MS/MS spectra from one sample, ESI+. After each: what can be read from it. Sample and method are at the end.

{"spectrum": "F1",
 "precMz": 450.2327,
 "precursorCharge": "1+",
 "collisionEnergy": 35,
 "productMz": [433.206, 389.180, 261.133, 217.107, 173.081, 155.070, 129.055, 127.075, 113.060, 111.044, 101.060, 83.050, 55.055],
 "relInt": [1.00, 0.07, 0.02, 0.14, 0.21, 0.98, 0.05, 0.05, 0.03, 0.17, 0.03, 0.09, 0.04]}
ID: Likely 1,4,7,14,17,20-hexaoxacyclohexacosane-8,13,21,26-tetrone, O=C1CCCCC(=O)OCCOCCOC(=O)CCCCC(=O)OCCOCCO1 (C20H32O10, [M+NH4]+). RT = 106 s.
Assigned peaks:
- m/z 83.050 C5H7O+
- m/z 111.044 C6H7O2+
- m/z 127.075 C7H11O2+
- m/z 129.055 C6H9O3+
- m/z 155.070 C8H11O3+
- m/z 173.081 C8H13O4+
- m/z 217.107 C10H17O5+
- m/z 433.206 C20H33O10+ loss of NH3
Candidates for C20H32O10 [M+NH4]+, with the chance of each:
- 0.73 1,4,7,14,17,20-hexaoxacyclohexacosane-8,13,21,26-tetrone, O=C1CCCCC(=O)OCCOCCOC(=O)CCCCC(=O)OCCOCCO1
- 0.27 other

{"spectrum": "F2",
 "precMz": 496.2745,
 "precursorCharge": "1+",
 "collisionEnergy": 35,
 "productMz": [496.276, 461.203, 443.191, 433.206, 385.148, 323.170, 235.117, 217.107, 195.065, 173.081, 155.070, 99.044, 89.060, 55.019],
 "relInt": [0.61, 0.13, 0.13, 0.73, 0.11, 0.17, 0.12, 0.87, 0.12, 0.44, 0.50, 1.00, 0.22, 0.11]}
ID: Best ion formula, uncertain: C22H42NO11+. RT = 109 s.
Assigned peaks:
- m/z 55.019 C3H3O+
- m/z 89.060 C4H9O2+
- m/z 99.044 C5H7O2+
- m/z 155.070 C8H11O3+
- m/z 173.081 C8H13O4+
- m/z 195.065 C10H11O4+
- m/z 217.107 C10H17O5+
- m/z 323.170 C14H27O8+
- m/z 496.276 C22H42NO11+ precursor

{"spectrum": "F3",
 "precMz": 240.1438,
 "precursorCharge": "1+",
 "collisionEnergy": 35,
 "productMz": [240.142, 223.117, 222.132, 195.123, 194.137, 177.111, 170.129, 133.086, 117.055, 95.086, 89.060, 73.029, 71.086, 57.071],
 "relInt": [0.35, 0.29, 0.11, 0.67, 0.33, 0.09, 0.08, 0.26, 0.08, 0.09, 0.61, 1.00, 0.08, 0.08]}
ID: Likely 2-[2-[2-(2-hydroxyethoxy)ethoxy]ethoxy]ethyl formate, O=COCCOCCOCCOCCO (C9H18O6, [M+NH4]+). Likely class: Carboxylic acids and derivatives. RT = 113 s.
Assigned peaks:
- m/z 57.071 C4H9+
- m/z 71.086 C5H11+
- m/z 73.029 C3H5O2+
- m/z 89.060 C4H9O2+
- m/z 95.086 C7H11+
- m/z 117.055 C5H9O3+
- m/z 133.086 C6H13O3+
- m/z 195.123 C8H19O5+ loss of CH3NO
- m/z 223.117 C9H19O6+ loss of NH3
- m/z 240.142 C9H22NO6+ precursor
Candidates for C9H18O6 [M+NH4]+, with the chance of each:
- 0.74 2-[2-[2-(2-hydroxyethoxy)ethoxy]ethoxy]ethyl formate, O=COCCOCCOCCOCCO
- 0.26 other

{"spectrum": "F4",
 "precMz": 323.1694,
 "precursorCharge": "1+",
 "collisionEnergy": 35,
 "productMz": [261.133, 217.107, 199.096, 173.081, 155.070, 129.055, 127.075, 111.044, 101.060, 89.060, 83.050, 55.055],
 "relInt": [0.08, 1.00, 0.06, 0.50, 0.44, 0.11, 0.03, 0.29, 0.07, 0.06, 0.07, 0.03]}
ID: Likely bis[2-(2-hydroxyethoxy)ethyl] hexanedioate, O=C(CCCCC(=O)OCCOCCO)OCCOCCO (C14H26O8, [M+H]+). RT = 113 s.
Assigned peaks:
- m/z 83.050 C5H7O+
- m/z 89.060 C4H9O2+
- m/z 101.060 C5H9O2+
- m/z 111.044 C6H7O2+
- m/z 129.055 C6H9O3+
- m/z 155.070 C8H11O3+
- m/z 173.081 C8H13O4+
- m/z 217.107 C10H17O5+
- m/z 261.133 C12H21O6+ loss of C2H6O2
Candidates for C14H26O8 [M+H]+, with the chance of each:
- 0.73 bis[2-(2-hydroxyethoxy)ethyl] hexanedioate, O=C(CCCCC(=O)OCCOCCO)OCCOCCO
- 0.27 other

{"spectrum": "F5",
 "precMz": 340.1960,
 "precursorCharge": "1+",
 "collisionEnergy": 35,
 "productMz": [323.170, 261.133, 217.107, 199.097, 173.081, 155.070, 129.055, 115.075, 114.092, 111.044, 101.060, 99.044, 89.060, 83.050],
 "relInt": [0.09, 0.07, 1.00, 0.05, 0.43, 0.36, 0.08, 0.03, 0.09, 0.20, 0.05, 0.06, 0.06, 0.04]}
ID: Ion C14H30NO8+, likely [M+NH4]+ of C14H26O8; structure open. Some main peaks are unassigned, so the spectrum may be mixed. RT = 115 s

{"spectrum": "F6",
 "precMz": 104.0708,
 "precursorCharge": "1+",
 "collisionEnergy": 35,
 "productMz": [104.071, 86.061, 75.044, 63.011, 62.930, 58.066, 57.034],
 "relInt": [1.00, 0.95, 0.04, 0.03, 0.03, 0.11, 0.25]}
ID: Likely 3-aminoisobutanoic acid, CC(CN)C(=O)O (C4H9NO2, [M+H]+). RT = 116 s.
Assigned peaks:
- m/z 57.034 C3H5O+ loss of CH5NO
- m/z 58.066 C3H8N+ loss of CH2O2
- m/z 75.044 C3H7O2+ loss of CH3N
- m/z 86.061 C4H8NO+ loss of H2O
- m/z 104.071 C4H10NO2+ precursor
Candidates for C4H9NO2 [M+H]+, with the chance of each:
- 0.80 3-aminoisobutanoic acid, CC(CN)C(=O)O
- 0.20 other

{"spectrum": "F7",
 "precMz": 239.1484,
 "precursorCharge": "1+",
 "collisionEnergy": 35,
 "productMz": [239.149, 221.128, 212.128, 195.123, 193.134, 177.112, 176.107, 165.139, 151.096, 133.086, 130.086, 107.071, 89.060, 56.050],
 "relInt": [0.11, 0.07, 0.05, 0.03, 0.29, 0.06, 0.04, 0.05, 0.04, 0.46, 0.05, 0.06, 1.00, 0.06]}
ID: Likely pentaethylene glycol, OCCOCCOCCOCCOCCO (C10H22O6, [M+H]+). Likely class: Organooxygen compounds. RT = 116 s.
Assigned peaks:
- m/z 89.060 C4H9O2+
- m/z 107.071 C4H11O3+
- m/z 133.086 C6H13O3+
- m/z 151.096 C6H15O4+ loss of C4H8O2
- m/z 177.112 C8H17O4+ loss of C2H6O2
- m/z 239.149 C10H23O6+ precursor
Candidates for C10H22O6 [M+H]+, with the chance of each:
- 0.86 pentaethylene glycol, OCCOCCOCCOCCOCCO
- 0.14 other

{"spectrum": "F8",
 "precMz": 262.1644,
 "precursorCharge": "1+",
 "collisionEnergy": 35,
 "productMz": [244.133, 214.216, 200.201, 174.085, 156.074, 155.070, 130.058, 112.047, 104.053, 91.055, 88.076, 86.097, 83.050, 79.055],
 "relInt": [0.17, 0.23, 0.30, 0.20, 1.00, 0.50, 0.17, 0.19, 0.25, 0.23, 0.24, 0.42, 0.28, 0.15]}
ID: Best ion formula, uncertain: C12H24NO5+. This ion alone may not settle the call. RT = 117 s

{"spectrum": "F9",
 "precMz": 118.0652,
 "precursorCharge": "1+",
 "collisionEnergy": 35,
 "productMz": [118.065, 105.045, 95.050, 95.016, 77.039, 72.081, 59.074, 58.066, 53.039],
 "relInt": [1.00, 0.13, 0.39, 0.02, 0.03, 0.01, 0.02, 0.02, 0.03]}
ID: Best ion formula, uncertain: C8H8N+. RT = 118 s

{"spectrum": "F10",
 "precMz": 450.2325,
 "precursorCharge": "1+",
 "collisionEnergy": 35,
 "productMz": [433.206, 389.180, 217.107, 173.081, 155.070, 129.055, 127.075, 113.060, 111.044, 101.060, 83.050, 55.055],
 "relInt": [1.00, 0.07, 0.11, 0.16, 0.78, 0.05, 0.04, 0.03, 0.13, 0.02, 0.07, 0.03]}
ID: Likely 1,4,7,14,17,20-hexaoxacyclohexacosane-8,13,21,26-tetrone, O=C1CCCCC(=O)OCCOCCOC(=O)CCCCC(=O)OCCOCCO1 (C20H32O10, [M+NH4]+). RT = 119 s.
Assigned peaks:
- m/z 83.050 C5H7O+
- m/z 111.044 C6H7O2+
- m/z 127.075 C7H11O2+
- m/z 129.055 C6H9O3+
- m/z 155.070 C8H11O3+
- m/z 173.081 C8H13O4+
- m/z 217.107 C10H17O5+
- m/z 389.180 C18H29O9+ loss of C2H7NO
- m/z 433.206 C20H33O10+ loss of NH3
Candidates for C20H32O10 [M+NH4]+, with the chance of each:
- 0.73 1,4,7,14,17,20-hexaoxacyclohexacosane-8,13,21,26-tetrone, O=C1CCCCC(=O)OCCOCCOC(=O)CCCCC(=O)OCCOCCO1
- 0.27 other

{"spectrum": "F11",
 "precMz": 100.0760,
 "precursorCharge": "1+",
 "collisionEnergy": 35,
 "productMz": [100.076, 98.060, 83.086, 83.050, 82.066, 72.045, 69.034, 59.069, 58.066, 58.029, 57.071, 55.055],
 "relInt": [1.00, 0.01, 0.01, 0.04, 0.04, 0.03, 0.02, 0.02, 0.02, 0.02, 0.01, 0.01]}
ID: Ion C5H10NO+, likely [M+H]+ of C5H9NO; structure open. RT = 119 s.
Assigned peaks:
- m/z 55.055 C4H7+ loss of CH3NO
- m/z 57.071 C4H9+ loss of HNCO
- m/z 58.029 C2H4NO+ loss of C3H6
- m/z 58.066 C3H8N+ loss of C2H2O
- m/z 69.034 C4H5O+ loss of CH5N
- m/z 72.045 C3H6NO+ loss of C2H4
- m/z 82.066 C5H8N+ loss of H2O
- m/z 83.050 C5H7O+ loss of NH3
- m/z 100.076 C5H10NO+ precursor
Candidates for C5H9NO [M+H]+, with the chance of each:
- 0.16 Butyl isocyanate, CCCCN=C=O
- 0.07 4-ethylazetidin-2-one, CCC1CC(=O)N1
- 0.77 other

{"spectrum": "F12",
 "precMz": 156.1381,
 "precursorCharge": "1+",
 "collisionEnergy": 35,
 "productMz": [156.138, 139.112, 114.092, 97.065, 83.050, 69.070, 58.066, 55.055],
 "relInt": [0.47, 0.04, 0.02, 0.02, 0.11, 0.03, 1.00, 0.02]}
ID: Likely Triacetonamine, CC1(C)CC(=O)CC(C)(C)N1 (C9H17NO, [M+H]+). RT = 121 s.
Assigned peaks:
- m/z 58.066 C3H8N+ loss of C6H10O
- m/z 83.050 C5H7O+ loss of C4H11N
- m/z 156.138 C9H18NO+ precursor
Candidates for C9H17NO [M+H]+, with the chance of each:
- 0.84 Triacetonamine, CC1(C)CC(=O)CC(C)(C)N1
- 0.16 other

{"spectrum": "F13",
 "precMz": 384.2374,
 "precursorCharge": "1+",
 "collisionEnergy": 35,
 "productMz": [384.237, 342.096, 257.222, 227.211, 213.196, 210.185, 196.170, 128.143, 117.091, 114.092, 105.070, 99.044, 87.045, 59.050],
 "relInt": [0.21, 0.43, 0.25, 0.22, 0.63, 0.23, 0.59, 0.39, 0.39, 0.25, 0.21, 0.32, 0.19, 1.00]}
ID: Best ion formula, uncertain: C20H34NO6+. RT = 121 s.
Assigned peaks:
- m/z 59.050 C3H7O+
- m/z 87.045 C4H7O2+
- m/z 99.044 C5H7O2+
- m/z 105.070 C8H9+
- m/z 117.091 C6H13O2+
- m/z 196.170 C12H22NO+
- m/z 210.185 C13H24NO+
- m/z 384.237 C20H34NO6+ precursor

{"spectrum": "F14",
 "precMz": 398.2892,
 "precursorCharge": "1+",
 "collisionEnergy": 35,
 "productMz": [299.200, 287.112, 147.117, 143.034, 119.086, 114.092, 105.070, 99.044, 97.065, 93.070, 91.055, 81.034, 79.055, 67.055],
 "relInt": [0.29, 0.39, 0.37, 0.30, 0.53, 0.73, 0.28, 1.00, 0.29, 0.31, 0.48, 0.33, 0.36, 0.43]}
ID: Best ion formula, uncertain: C22H40NO5+. RT = 123 s.
Assigned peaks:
- m/z 67.055 C5H7+
- m/z 79.055 C6H7+
- m/z 81.034 C5H5O+
- m/z 91.055 C7H7+
- m/z 93.070 C7H9+
- m/z 97.065 C6H9O+
- m/z 99.044 C5H7O2+
- m/z 105.070 C8H9+
- m/z 114.092 C6H12NO+
- m/z 119.086 C9H11+
- m/z 143.034 C6H7O4+
- m/z 147.117 C11H15+
Candidates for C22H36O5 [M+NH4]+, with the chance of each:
- 0.12 Limaprost, CCCCC(C)CC(O)C=CC1C(O)CC(=O)C1CCCCC=CC(=O)O
- 0.88 other

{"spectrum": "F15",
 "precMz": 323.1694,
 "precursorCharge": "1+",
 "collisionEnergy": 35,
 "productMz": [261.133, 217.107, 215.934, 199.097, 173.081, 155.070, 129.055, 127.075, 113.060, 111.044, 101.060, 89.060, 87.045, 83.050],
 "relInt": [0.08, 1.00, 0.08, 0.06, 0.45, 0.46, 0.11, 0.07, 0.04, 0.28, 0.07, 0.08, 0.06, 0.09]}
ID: Likely bis[2-(2-hydroxyethoxy)ethyl] hexanedioate, O=C(CCCCC(=O)OCCOCCO)OCCOCCO (C14H26O8, [M+H]+). Likely class: Fatty Acyls. RT = 125 s.
Assigned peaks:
- m/z 83.050 C5H7O+
- m/z 87.045 C4H7O2+
- m/z 89.060 C4H9O2+
- m/z 101.060 C5H9O2+
- m/z 111.044 C6H7O2+
- m/z 127.075 C7H11O2+
- m/z 129.055 C6H9O3+
- m/z 155.070 C8H11O3+
- m/z 173.081 C8H13O4+
- m/z 217.107 C10H17O5+
- m/z 261.133 C12H21O6+ loss of C2H6O2
Candidates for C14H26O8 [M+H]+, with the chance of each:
- 0.71 bis[2-(2-hydroxyethoxy)ethyl] hexanedioate, O=C(CCCCC(=O)OCCOCCO)OCCOCCO
- 0.29 other

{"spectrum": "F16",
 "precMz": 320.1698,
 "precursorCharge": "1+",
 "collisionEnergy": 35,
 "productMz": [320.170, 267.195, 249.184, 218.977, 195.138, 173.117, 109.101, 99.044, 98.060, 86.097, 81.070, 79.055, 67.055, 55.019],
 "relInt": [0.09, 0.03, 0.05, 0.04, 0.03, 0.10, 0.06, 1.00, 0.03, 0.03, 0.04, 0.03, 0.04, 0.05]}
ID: Likely Tetraethylene glycol diacrylate, C=CC(=O)OCCOCCOCCOCCOC(=O)C=C (C14H22O7, [M+NH4]+). The spectrum may be mixed. RT = 125 s.
Assigned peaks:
- m/z 55.019 C3H3O+
- m/z 99.044 C5H7O2+
- m/z 109.101 C8H13+
- m/z 173.117 C9H17O3+
- m/z 320.170 C14H26NO7+ precursor
Candidates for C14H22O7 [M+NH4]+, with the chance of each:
- 0.70 Tetraethylene glycol diacrylate, C=CC(=O)OCCOCCOCCOCCOC(=O)C=C
- 0.30 other

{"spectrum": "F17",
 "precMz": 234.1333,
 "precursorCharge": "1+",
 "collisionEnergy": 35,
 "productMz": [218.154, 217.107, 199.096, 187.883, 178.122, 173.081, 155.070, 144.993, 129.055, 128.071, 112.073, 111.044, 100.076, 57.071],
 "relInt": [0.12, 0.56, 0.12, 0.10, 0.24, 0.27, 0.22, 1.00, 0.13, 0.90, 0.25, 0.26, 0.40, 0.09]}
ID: The ion is C10H20NO5+. RT = 127 s.
Assigned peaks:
- m/z 57.071 C4H9+
- m/z 111.044 C6H7O2+
- m/z 129.055 C6H9O3+
- m/z 155.070 C8H11O3+ loss of C2H9NO2
- m/z 173.081 C8H13O4+ loss of C2H7NO
- m/z 199.096 C10H15O4+ loss of H2O + NH3
- m/z 217.107 C10H17O5+ loss of NH3

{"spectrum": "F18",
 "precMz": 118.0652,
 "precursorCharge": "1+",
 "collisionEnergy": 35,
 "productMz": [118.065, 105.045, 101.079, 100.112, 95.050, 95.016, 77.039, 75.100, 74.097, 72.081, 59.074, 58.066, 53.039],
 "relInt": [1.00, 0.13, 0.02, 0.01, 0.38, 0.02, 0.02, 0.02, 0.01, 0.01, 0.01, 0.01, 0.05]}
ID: Best ion formula, uncertain: C8H8N+. RT = 129 s

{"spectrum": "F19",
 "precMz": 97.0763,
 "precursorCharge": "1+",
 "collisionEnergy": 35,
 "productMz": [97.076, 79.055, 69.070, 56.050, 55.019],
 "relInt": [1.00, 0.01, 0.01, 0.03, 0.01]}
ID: The ion is C5H9N2+. This scan alone may not settle the call. RT = 129 s.
Assigned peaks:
- m/z 56.050 C3H6N+ loss of C2H3N
- m/z 97.076 C5H9N2+ precursor

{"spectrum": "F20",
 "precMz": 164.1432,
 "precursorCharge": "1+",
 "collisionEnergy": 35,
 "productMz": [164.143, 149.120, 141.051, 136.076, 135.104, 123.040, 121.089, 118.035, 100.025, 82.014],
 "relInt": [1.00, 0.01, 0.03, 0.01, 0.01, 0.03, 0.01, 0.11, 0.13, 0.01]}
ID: Best ion formula, uncertain: C11H18N+. This spectrum alone may not be enough to confirm it. RT = 130 s

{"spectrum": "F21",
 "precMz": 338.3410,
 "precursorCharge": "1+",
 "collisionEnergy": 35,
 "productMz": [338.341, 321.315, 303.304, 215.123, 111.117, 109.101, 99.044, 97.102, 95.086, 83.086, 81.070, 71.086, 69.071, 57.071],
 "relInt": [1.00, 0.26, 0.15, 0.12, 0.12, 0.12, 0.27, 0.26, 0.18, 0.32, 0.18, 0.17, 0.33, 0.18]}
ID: Likely the lipid FA 22:1 amide (C22H43NO, [M+H]+). RT = 135 s.
Assigned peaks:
- m/z 57.071 C4H9+
- m/z 69.071 C5H9+
- m/z 71.086 C5H11+
- m/z 81.070 C6H9+
- m/z 83.086 C6H11+
- m/z 95.086 C7H11+
- m/z 97.102 C7H13+
- m/z 109.101 C8H13+
- m/z 111.117 C8H15+
- m/z 321.315 C22H41O+ loss of NH3
- m/z 338.341 C22H44NO+ precursor

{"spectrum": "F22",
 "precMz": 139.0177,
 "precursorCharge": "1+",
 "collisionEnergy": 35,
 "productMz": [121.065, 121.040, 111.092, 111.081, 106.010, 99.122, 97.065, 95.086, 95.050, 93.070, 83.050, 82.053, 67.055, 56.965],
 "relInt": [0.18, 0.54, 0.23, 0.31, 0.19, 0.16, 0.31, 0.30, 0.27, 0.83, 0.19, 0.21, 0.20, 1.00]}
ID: Likely calcium adduct ion: CaC4H7N2O+. This scan alone may not settle the call. RT = 136 s

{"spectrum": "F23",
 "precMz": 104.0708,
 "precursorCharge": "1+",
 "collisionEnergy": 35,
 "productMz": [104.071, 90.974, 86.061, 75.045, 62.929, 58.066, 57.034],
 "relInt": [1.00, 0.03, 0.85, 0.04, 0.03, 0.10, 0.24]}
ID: Likely 3-aminoisobutanoic acid, CC(CN)C(=O)O (C4H9NO2, [M+H]+). RT = 139 s.
Assigned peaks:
- m/z 57.034 C3H5O+ loss of CH5NO
- m/z 58.066 C3H8N+ loss of CH2O2
- m/z 75.045 C3H7O2+ loss of CH3N
- m/z 86.061 C4H8NO+ loss of H2O
- m/z 104.071 C4H10NO2+ precursor
Candidates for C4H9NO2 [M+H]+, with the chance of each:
- 0.80 3-aminoisobutanoic acid, CC(CN)C(=O)O
- 0.20 other

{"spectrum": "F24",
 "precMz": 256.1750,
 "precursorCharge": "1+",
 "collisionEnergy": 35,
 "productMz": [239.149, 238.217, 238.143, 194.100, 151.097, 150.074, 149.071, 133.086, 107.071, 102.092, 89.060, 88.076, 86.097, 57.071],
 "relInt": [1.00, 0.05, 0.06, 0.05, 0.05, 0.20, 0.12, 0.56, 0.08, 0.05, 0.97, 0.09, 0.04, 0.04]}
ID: [M+NH4]+ of C10H22O6; best candidate, uncertain: pentaethylene glycol, OCCOCCOCCOCCOCCO. RT = 139 s.
Assigned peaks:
- m/z 57.071 C4H9+
- m/z 89.060 C4H9O2+
- m/z 107.071 C4H11O3+
- m/z 133.086 C6H13O3+
- m/z 151.097 C6H15O4+
- m/z 239.149 C10H23O6+ loss of NH3
Candidates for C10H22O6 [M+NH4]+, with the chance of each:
- 0.56 pentaethylene glycol, OCCOCCOCCOCCOCCO
- 0.44 other

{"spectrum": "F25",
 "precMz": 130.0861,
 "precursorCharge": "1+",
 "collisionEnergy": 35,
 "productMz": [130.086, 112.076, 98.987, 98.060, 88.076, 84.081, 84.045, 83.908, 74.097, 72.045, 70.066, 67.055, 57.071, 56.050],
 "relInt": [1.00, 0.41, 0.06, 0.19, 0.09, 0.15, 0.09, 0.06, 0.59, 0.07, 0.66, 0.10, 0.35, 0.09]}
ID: Ion C6H12NO2+, likely [M+H]+ of C6H11NO2; structure open. RT = 146 s.
Assigned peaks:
- m/z 56.050 C3H6N+ loss of C3H6O2
- m/z 57.071 C4H9+ loss of C2H3NO2
- m/z 67.055 C5H7+ loss of CH5NO2
- m/z 70.066 C4H8N+ loss of C2H4O2
- m/z 72.045 C3H6NO+ loss of C3H6O
- m/z 74.097 C4H12N+ loss of C2O2
- m/z 84.045 C4H6NO+ loss of C2H6O
- m/z 84.081 C5H10N+ loss of CH2O2
- m/z 88.076 C4H10NO+ loss of C2H2O
- m/z 98.060 C5H8NO+ loss of CH4O
- m/z 112.076 C6H10NO+ loss of H2O
- m/z 130.086 C6H12NO2+ precursor
Candidates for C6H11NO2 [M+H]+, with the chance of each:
- 0.07 2-iminohexanoic acid, CCCCC(=N)C(=O)O
- 0.07 2-imino-3-methylpentanoic acid, CCC(C)C(=N)C(=O)O
- 0.06 N-(2-methylpropyl)-2-oxoacetamide, CC(C)CNC(=O)C=O
- 0.80 other

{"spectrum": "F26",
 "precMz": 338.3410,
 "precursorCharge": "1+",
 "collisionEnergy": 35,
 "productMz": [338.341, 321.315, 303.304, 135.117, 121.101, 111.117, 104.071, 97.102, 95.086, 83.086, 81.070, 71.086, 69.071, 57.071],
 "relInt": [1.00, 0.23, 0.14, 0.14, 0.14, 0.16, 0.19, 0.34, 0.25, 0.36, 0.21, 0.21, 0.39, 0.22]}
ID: Ion C22H44NO+, likely [M+H]+ of C22H43NO; structure open. RT = 149 s.
Assigned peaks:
- m/z 57.071 C4H9+
- m/z 69.071 C5H9+
- m/z 71.086 C5H11+
- m/z 81.070 C6H9+
- m/z 83.086 C6H11+
- m/z 95.086 C7H11+
- m/z 97.102 C7H13+
- m/z 111.117 C8H15+
- m/z 121.101 C9H13+
- m/z 135.117 C10H15+
- m/z 338.341 C22H44NO+ precursor

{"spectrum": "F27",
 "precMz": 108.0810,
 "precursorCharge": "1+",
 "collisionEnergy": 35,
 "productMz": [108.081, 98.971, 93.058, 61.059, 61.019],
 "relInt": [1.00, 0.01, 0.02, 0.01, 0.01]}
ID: Best ion formula, uncertain: C7H10N+. RT = 150 s

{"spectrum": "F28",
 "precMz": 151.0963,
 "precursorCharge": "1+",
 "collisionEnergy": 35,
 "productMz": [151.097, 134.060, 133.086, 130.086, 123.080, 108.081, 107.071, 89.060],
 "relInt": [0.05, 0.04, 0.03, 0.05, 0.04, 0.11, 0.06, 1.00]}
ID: Likely Triethylene glycol, OCCOCCOCCO (C6H14O4, [M+H]+). This scan alone may not settle the call. RT = 151 s.
Assigned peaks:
- m/z 89.060 C4H9O2+ loss of C2H6O2
- m/z 107.071 C4H11O3+ loss of C2H4O
- m/z 151.097 C6H15O4+ precursor
Candidates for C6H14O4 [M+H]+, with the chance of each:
- 0.75 Triethylene glycol, OCCOCCOCCO
- 0.25 other

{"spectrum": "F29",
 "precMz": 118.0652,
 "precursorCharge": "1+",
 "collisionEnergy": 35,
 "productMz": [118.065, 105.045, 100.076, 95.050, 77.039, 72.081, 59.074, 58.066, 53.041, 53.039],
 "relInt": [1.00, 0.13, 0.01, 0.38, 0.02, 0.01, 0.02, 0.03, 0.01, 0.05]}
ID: Best ion formula, uncertain: C8H8N+. RT = 152 s

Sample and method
MS platform: Q Exactive
Study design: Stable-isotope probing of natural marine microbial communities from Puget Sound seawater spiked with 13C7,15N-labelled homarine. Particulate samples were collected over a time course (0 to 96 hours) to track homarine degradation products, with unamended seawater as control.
This injection: method: HILIC positive mode DDA; time: 96 hours; setting: Puget Sound seawater, 8 m depth, summer; treatment: 13C7,15N-labelled homarine; material: marine particulate matter on filter; dose: 90 nM; latitude and longitude as deposited: 48.15 N, 123.01 W
Dataset: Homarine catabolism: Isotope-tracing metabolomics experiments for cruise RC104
